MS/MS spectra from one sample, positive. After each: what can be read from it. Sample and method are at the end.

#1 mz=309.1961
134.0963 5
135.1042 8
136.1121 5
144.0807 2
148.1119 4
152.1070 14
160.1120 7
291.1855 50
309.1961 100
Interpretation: Likely CC=C1C[N+]2(C)C3CC1C(CO)C2Cc1c3[nH]c2ccccc12 (C20H25N2O, [M]+). Likely class: Macroline alkaloids. Estimated probability 0.74. Retention 2.9 min.
Candidates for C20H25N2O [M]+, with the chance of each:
- CC=C1C[N+]2(C)C3CC1C(CO)C2Cc1c3[nH]c2ccccc12 (0.74)
- none of these (0.26)
Fragment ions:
- 134.0963: C9H12N+
- 135.1042: C9H13N+•
- 136.1121: C9H14N+
- 144.0807: C10H10N+
- 148.1119: C10H14N+
- 152.1070: C9H14NO+
- 160.1120: C11H14N+
- 291.1855: C20H23N2+ (loss of H2O)
- 309.1961: C20H25N2O+ (precursor)

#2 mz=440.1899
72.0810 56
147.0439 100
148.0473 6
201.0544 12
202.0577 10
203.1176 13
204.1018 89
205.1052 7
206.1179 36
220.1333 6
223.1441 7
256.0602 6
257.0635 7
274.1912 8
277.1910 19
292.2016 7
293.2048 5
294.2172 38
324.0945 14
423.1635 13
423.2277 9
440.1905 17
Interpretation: Ion C24H27N2O6+, likely [M+H]+ of C24H26N2O6; structure open. The selected precursor is its M+1 isotope peak. Estimated probability 0.77. Retention 3.0 min.

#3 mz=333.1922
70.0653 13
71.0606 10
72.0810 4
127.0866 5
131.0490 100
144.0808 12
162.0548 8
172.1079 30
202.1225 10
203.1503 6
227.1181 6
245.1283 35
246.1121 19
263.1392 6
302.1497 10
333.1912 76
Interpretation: Ion C17H25N4O3+, likely [M+H]+ of C17H24N4O3; structure open. Estimated probability 0.83. Retention 3.0 min.
Fragment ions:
- 70.0653: C4H8N+
- 71.0606: C3H7N2+
- 72.0810: C4H10N+
- 127.0866: C6H11N2O+
- 131.0490: C9H7O+
- 144.0808: C10H10N+
- 162.0548: C9H8NO2+
- 172.1079: C7H14N3O2+
- 202.1225: C13H16NO+
- 203.1503: C8H19N4O2+
- 227.1181: C14H15N2O+
- 245.1283: C14H17N2O2+ (loss of C3H8N2O)
- 246.1121: C14H16NO3+ (loss of C3H9N3)
- 263.1392: C14H19N2O3+ (loss of C3H6N2)
- 302.1497: C16H20N3O3+ (loss of CH5N)
- 333.1912: C17H25N4O3+ (precursor)

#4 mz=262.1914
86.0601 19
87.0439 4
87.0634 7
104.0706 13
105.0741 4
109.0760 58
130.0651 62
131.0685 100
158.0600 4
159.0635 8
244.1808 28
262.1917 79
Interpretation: Mass differences fit H2O to 244.1808. Fragments with one fitting formula: 130.0651 C9H8N+, 109.0760 C6H9N2+, 86.0601 C4H8NO+. Retention 3.0 min.

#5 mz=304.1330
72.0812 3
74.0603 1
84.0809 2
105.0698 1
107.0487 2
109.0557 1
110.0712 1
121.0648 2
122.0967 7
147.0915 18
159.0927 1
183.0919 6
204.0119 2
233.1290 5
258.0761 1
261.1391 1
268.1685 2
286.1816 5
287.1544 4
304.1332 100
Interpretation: Fragments with one fitting formula: 147.0915 C9H11N2+, 122.0967 C8H12N+, 121.0648 C8H9O+, 110.0712 C5H8N3+, 107.0487 C7H7O+, 105.0698 C8H9+, 84.0809 C5H10N+, 74.0603 C3H8NO+, 72.0812 C4H10N+. Retention 3.1 min.

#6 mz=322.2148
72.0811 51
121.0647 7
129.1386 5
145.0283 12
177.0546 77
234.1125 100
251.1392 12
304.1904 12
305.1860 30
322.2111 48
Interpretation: Fragments with one fitting formula: 129.1386 C7H17N2+, 121.0647 C8H9O+, 72.0811 C4H10N+. Retention 3.1 min.

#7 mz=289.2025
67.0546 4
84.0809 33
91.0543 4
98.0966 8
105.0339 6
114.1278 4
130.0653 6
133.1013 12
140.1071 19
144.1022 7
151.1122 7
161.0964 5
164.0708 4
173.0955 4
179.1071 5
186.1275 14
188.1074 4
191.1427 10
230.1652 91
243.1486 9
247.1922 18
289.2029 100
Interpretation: Mass differences fit C2H2O to 247.1922. Fragments with one fitting formula: 140.1071 C8H14NO+, 130.0653 C9H8N+, 98.0966 C6H12N+, 84.0809 C5H10N+. Tentative formulas, best first: C16H25N4O+ 0.28. Retention 3.1 min.

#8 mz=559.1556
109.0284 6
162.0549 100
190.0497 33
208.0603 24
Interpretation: Tentative formulas, best first: C26H27N2O12+ 0.59; C18H33N4O12P2+ 0.11. Assuming C26H27N2O12+: peaks explained: 208.0603 C10H10NO4+, 190.0497 C10H8NO3+, 162.0549 C9H8NO2+, 109.0284 C6H5O2+. Retention 3.1 min.

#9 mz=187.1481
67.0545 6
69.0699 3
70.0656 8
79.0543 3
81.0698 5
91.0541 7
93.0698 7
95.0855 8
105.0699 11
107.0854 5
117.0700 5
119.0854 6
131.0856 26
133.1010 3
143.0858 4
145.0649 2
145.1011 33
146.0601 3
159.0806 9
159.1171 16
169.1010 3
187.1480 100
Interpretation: Mass differences fit C2H4 to 159.1171, C3H6 to 145.1011, C4H8 to 131.0856, C5H8 to 119.0854. Fragments with one fitting formula: 159.1171 C12H15+, 145.1011 C11H13+, 143.0858 C11H11+, 131.0856 C10H11+, 119.0854 C9H11+, 117.0700 C9H9+, 107.0854 C8H11+, 105.0699 C8H9+, 95.0855 C7H11+, 93.0698 C7H9+, 91.0541 C7H7+, 81.0698 C6H9+, 79.0543 C6H7+, 69.0699 C5H9+, 67.0545 C5H7+. Retention 3.2 min.

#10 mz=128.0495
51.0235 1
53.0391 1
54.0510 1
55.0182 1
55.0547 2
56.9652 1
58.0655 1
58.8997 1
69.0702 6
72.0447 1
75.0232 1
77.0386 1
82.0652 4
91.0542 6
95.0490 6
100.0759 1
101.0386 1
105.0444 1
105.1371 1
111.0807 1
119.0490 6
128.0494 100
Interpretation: The ion is C9H6N+. This ion alone may not settle the call. Retention 3.2 min.

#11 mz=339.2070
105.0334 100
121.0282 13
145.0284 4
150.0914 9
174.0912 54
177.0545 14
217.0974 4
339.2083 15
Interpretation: Ion C21H27N2O2+, likely [M+H]+ of C21H26N2O2; structure open. Estimated probability 0.78. Retention 3.3 min.
Fragment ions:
- 105.0334: C7H5O+
- 121.0282: C7H5O2+
- 145.0284: C9H5O2+
- 150.0914: C9H12NO+
- 174.0912: C11H12NO+
- 217.0974: C12H13N2O2+
- 339.2083: C21H27N2O2+ (precursor)

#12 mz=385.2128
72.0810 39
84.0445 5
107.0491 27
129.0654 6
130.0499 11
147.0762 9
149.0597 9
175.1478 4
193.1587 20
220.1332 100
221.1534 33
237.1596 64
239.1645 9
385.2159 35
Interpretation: The ion is C22H29N2O4+. A better scan would help confirm this. Estimated probability 0.93. Retention 3.3 min.
Fragment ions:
- 72.0810: C4H10N+
- 84.0445: C4H6NO+
- 107.0491: C7H7O+
- 129.0654: C5H9N2O2+
- 130.0499: C5H8NO3+
- 147.0762: C5H11N2O3+
- 149.0597: C9H9O2+
- 175.1478: C13H19+
- 193.1587: C13H21O+
- 220.1332: C13H18NO2+
- 221.1534: C14H21O2+
- 237.1596: C13H21N2O2+
- 385.2159: C22H29N2O4+ (precursor)

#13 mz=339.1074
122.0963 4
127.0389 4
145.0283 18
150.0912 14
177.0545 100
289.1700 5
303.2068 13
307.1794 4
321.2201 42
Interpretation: Ion C16H19O8+, likely [M+H]+ of C16H18O8; structure open. Estimated probability 0.73. Retention 3.3 min.
Candidates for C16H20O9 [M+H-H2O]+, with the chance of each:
- HY-N2723, COc1cc(C=CC(=O)OCC2OC(O)C(O)C(O)C2O)ccc1O (0.07)
- Feruloyl Hexoside, COc1cc(C=CC(=O)OC2OC(CO)C(O)C(O)C2O)ccc1O (0.05)
- none of these (0.88)
Fragment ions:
- 127.0389: C6H7O3+
- 145.0283: C9H5O2+
- 177.0545: C10H9O3+

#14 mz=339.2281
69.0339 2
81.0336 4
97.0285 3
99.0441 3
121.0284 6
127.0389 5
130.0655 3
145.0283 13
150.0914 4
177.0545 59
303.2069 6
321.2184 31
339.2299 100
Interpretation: Mass differences fit H2O to 321.2184, 2 H2O to 303.2069. Fragments with one fitting formula: 150.0914 C9H12NO+, 127.0389 C6H7O3+, 99.0441 C5H7O2+, 97.0285 C5H5O2+, 81.0336 C5H5O+. Retention 3.4 min.

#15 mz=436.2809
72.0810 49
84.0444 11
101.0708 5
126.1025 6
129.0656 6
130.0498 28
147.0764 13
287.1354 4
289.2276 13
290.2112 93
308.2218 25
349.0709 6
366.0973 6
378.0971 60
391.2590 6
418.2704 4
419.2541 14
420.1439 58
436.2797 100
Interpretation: Best ion formula, uncertain: C23H38N3O5+. Likely class: Carboxylic acids and derivatives. Estimated probability 0.59. Retention 3.5 min.
Candidates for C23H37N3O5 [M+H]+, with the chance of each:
- NC(=O)CCC(NC(=O)CC1(CN2CC3(CCCCC3)CC2=O)CCCCC1)C(=O)O (in silico) (0.12)
- none of these (0.88)
Fragment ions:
- 72.0810: C4H10N+
- 84.0444: C4H6NO+
- 101.0708: C4H9N2O+
- 126.1025: C6H12N3+
- 129.0656: C5H9N2O2+
- 130.0498: C5H8NO3+
- 147.0764: C5H11N2O3+
- 289.2276: C18H29N2O+
- 290.2112: C18H28NO2+
- 308.2218: C18H30NO3+
- 391.2590: C22H35N2O4+ (loss of CH3NO)
- 418.2704: C23H36N3O4+ (loss of H2O)
- 419.2541: C23H35N2O5+ (loss of NH3)
- 436.2797: C23H38N3O5+ (precursor)

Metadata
Source given for the study: environmental samples
MS platform: Q Exactive
Method: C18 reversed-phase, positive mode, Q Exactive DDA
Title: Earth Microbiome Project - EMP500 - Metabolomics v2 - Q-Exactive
